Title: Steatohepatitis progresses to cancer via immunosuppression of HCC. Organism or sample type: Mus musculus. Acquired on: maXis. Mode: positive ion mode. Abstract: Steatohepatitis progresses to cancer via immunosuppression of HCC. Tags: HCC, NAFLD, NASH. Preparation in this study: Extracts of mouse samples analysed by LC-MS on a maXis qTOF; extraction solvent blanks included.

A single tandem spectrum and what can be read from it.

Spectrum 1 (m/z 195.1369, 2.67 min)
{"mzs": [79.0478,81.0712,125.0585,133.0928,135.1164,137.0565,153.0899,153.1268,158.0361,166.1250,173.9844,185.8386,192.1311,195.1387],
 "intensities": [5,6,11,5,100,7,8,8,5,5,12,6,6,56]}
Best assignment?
Likely formula C12H18O2 ([M+H]+, ion C12H19O2+). (p = 0.79).
Annotated peaks: 195.1387 precursor | 153.1268 C10H17O+ (C2H2O lost) | 153.0899 C9H13O2+ (C3H6 lost) | 135.1164 C10H15+ (C2H4O2 lost) | 125.0585 C7H9O2+ (C5H10 lost)
Structure candidates for C12H18O2 [M+H]+, most likely first: 0.33 C=C(C)C1CC=C(C)C(OC(C)=O)C1 | 0.16 [(1R)-2,6,6-trimethylcyclohepta-2,4-dien-1-yl] acetate, CC(=O)OC1CC(C)(C)C=CC=C1C | 0.13 (2-methyl-5-prop-1-en-2-ylcyclohexen-1-yl) acetate, C=C(C)C1CCC(C)=C(OC(C)=O)C1 | 0.07 (4-prop-1-en-2-ylcyclohexen-1-yl)methyl acetate, C=C(C)C1CC=C(COC(C)=O)CC1 | 0.31 other
